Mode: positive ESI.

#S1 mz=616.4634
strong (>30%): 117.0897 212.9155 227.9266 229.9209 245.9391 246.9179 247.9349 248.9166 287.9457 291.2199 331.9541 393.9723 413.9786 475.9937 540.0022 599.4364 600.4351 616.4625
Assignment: Ion formula probably C30H66NO11+. This scan alone may not settle the call. Some main peaks are unassigned, so the spectrum may be mixed. Retention 5.1 min.

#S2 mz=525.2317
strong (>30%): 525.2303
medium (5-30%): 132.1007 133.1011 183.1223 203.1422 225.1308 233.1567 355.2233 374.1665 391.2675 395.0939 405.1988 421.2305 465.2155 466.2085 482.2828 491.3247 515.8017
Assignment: Ion formula probably C24H38NaO11+. This scan alone may not settle the call. Retention 4.9 min.

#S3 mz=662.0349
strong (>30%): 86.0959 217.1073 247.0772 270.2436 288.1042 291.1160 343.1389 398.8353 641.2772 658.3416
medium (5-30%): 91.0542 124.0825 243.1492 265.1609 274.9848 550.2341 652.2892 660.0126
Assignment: Fragments with one fitting formula: 91.0542 C7H7+. Possible markers: 91.0542 (benzyl or tropylium). Retention 5.0 min.

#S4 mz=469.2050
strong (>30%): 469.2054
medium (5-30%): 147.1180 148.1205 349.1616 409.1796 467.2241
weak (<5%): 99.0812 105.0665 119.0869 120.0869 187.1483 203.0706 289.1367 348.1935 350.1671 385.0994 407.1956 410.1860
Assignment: Ion formula probably C21H34NaO10+. This scan alone may not settle the call. Retention 5.0 min.

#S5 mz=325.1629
strong (>30%): 325.1618 [precursor]
medium (5-30%): 123.1163 [C9H15+] 265.1408 [C13H22NaO4+ (loss of C2H4O2)] 323.1830
weak (<5%): 81.0703 [C6H9+] 83.0107 [C2H4NaO2+] 105.0677 124.1212 125.1228 147.1185 163.1446 183.1382 [C11H19O2+] 203.1026 205.1187 243.1595 [C13H23O4+ (loss of C2H3NaO2)] 263.1580 266.1600 267.1947
Assignment: Ion formula probably C15H26NaO6+. This scan alone may not settle the call. Retention 5.1 min.

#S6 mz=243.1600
strong (>30%): 81.0696 [C6H9+] 123.1171 [C9H15+]
medium (5-30%): 82.0758 124.1249 126.1018 134.1013 183.1416 183.1817
weak (<5%): 175.9792 183.1176 207.1752 217.0851 223.1481
Assignment: Likely formula C13H22O4 ([M+H]+, ion C13H23O4+). This scan alone may not settle the call. Retention 5.2 min.

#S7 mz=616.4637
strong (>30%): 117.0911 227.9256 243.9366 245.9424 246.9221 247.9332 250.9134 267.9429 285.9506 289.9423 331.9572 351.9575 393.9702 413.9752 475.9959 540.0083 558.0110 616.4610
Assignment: Ion formula probably C30H66NO11+. This scan alone may not settle the call. Some main peaks are unassigned, so the spectrum may be mixed. Retention 5.1 min.

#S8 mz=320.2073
strong (>30%): 123.1167 [C9H15+] 243.1613 303.2341
medium (5-30%): 81.0705 [C6H9+] 124.1200 131.0848 [C10H11+] 137.0907 163.1080 163.1461 181.1592 [C12H21O+] 183.1385 [C11H19O2+] 241.1828 242.1818 256.2702 261.1423 318.2952
weak (<5%): 107.0856 [C8H11+] 285.2167
Assignment: Likely formula C15H26O6 ([M+NH4]+, ion C15H30NO6+). This scan alone may not settle the call. Retention 5.1 min.

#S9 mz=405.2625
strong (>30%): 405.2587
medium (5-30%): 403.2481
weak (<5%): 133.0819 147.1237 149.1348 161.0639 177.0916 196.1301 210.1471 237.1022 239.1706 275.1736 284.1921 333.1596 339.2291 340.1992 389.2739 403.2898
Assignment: Fragments with one fitting formula: 147.1237 C5H15N4O+. Retention 5.0 min.

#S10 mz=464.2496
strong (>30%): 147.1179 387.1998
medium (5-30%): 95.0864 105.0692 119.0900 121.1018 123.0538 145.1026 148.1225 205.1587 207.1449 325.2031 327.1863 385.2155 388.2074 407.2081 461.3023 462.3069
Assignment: Ion formula probably C21H38NO10+. Retention 5.0 min.

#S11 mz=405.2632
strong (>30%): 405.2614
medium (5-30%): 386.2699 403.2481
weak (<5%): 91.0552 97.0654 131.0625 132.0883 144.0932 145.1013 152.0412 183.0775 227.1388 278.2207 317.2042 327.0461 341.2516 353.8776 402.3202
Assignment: Fragments with one fitting formula: 145.1013 C11H13+, 97.0654 C6H9O+. Retention 5.0 min.

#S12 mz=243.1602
strong (>30%): 123.1179 [C9H15+]
medium (5-30%): 81.0697 [C6H9+] 124.1187
weak (<5%): 95.0862 [C7H11+] 125.0961 182.1612 183.1322 183.1762
Assignment: Likely formula C13H22O4 ([M+H]+, ion C13H23O4+). This scan alone may not settle the call. Retention 5.1 min.

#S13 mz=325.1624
strong (>30%): 325.1613 [precursor]
medium (5-30%): 81.0704 [C6H9+] 123.1162 [C9H15+] 265.1408 [C13H22NaO4+ (loss of C2H4O2)] 323.1853
weak (<5%): 124.1225 129.0712 143.1082 171.1113 183.1376 [C11H19O2+] 199.2070 205.1152 207.1334 243.1595 [C13H23O4+ (loss of C2H3NaO2)] 263.1650 265.1788 266.1435 284.8135
Assignment: Ion formula probably C15H26NaO6+. This scan alone may not settle the call. Retention 5.1 min.

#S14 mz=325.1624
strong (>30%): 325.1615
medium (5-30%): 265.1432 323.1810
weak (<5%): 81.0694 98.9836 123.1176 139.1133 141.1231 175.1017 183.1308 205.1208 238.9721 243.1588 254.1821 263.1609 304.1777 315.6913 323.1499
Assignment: Ion formula probably C15H26NaO6+. Retention 5.0 min.

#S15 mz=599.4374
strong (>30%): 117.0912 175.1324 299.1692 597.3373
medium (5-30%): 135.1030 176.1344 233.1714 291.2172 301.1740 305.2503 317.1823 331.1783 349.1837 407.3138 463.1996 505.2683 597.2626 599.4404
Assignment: [M+H]+ of C30H62O11; best candidate, uncertain: PPG (10), CC(O)COC(C)COC(C)COC(C)COC(C)COC(C)COC(C)COC(C)COC(C)COC(C)CO. Retention 5.1 min.

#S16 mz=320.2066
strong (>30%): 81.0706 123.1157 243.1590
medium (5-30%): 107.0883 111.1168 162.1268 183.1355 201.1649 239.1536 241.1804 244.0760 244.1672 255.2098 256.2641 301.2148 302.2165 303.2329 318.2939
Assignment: Composition C15H30NO6+; not identified further. This scan alone may not settle the call. Retention 5.0 min.

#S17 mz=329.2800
strong (>30%): 84.0810 [C5H10N+] 329.2819 [precursor]
medium (5-30%): 77.0058 95.0860 [C7H11+] 112.0786 129.1022 [C6H13N2O+] 130.0866 [C6H12NO2+] 147.1127 [C6H15N2O2+] 199.1526 266.2498 311.2438 312.2533 [C18H34NO3+ (loss of NH3)] 313.2415
weak (<5%): 77.0410 105.0726 123.1171 [C9H15+] 173.0706 200.2114
Assignment: [M+H]+ of C18H36N2O3; a weak lead is Lys-C12:0, CCCCCCCCCCCC(=O)NC(CCCCN)C(=O)O or something close to it. Class: Carboxylic acids and derivatives. Retention 4.9 min.
Possible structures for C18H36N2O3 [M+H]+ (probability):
- Lys-C12:0, CCCCCCCCCCCC(=O)NC(CCCCN)C(=O)O: 20%
- Lauroyl Lysine, CCCCCCCCCCCC(=O)NCCCCC(N)C(=O)O: 8%
- other: 72%

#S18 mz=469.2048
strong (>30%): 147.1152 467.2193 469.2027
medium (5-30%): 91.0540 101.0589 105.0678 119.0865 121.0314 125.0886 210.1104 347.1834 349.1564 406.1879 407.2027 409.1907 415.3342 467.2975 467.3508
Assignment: Ion formula probably C21H34NaO10+. Retention 5.0 min.

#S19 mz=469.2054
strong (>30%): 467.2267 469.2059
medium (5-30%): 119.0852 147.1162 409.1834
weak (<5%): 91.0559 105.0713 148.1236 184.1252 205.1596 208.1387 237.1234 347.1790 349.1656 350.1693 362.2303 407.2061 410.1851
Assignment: Ion formula probably C21H34NaO10+. This scan alone may not settle the call. Retention 5.0 min.

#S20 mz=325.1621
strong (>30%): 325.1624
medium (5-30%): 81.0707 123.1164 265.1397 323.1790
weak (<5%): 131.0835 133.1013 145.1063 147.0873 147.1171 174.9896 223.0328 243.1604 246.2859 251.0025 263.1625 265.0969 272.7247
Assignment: Ion formula probably C15H26NaO6+. This scan alone may not settle the call. Retention 5.0 min.

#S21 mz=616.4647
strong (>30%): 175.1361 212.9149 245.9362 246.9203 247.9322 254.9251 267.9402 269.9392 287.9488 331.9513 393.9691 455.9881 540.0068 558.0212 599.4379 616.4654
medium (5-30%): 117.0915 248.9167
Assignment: Ion formula probably C30H66NO11+. This scan alone may not settle the call. Some main peaks are unassigned, so the spectrum may be mixed. Retention 5.1 min.

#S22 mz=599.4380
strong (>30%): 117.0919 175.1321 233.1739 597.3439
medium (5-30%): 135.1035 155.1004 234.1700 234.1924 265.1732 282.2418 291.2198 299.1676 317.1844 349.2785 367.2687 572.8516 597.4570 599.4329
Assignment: [M+H]+ of C30H62O11; best candidate, uncertain: PPG (10), CC(O)COC(C)COC(C)COC(C)COC(C)COC(C)COC(C)COC(C)COC(C)COC(C)CO. Retention 5.1 min.

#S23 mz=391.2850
strong (>30%): 145.1011 [C11H13+] 309.2574 [C23H33+ (loss of CH6O4)] 337.2534 [C24H33O+ (loss of 3 H2O)] 355.2639 [C24H35O2+ (loss of 2 H2O)] 373.2742 [C24H37O3+ (loss of H2O)]
medium (5-30%): 121.1019 [C9H13+] 133.1006 149.1319 [C11H17+] 185.1333 [C14H17+] 199.1483 [C15H19+] 201.1606 215.1770 229.1568 310.2620 319.2452 356.2624 374.2791 391.2839 [precursor]
Assignment: [M+H]+ of C24H38O4; best candidate, uncertain: 12-Ketolithocholic acid, CC(CCC(=O)O)C1CCC2C3CCC4CC(O)CCC4(C)C3CC(=O)C12C. Retention 5.2 min.
Possible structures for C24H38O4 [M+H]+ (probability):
- 12-Ketolithocholic acid, CC(CCC(=O)O)C1CCC2C3CCC4CC(O)CCC4(C)C3CC(=O)C12C: 59%
- CC(CCC(=O)O)C1CCC2C3CCC4CCCCC4(C)C3C(=O)C(O)C12C: 7%
- 3beta-Hydroxy-11-oxo-5beta-cholan-24-oic Acid, CC(CCC(=O)O)C1CCC2C3CCC4CC(O)CCC4(C)C3C(=O)CC12C: 4%
- 3a,7k-chenodeoxy-cholic-acid, CC(CCC(=O)O)C1CCC2C3C(=O)CC4CC(O)CCC4(C)C3CCC12C: 4%
- 7beta-Hydroxy-12-oxo-5beta-cholan-24-oic Acid, CC(CCC(=O)O)C1CCC2C3C(O)CC4CCCCC4(C)C3CC(=O)C12C: 4%
- other: 22%

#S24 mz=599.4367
strong (>30%): 117.0923 175.1339 [C9H19O3+] 233.1749 [C12H25O4+] 597.3370
medium (5-30%): 101.0973 [C6H13O+] 115.0738 118.0976 133.0862 171.1387 [C10H19O2+] 177.1072 180.0565 291.2201 299.1636 [C19H23O3+] 349.2598 [C18H37O6+] 465.3387 540.3038 590.3326 599.4304
Assignment: Composition C30H63O11+; not identified further. Class: Organooxygen compounds. Retention 5.1 min.

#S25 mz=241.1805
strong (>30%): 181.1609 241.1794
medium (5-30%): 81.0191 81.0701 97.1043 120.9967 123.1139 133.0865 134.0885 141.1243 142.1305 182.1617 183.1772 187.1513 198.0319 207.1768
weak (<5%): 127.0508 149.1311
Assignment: Composition C14H25O3+; not identified further. This scan alone may not settle the call. Retention 5.0 min.

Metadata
Organism or sample type: Homo sapiens
Acquired on: maXis
Study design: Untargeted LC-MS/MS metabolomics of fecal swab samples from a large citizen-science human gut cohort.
Material: feces
Clinical group: unhealthy (not otherwise specified)
Extract: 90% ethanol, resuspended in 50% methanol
Dataset: AmericanGut3K dataset
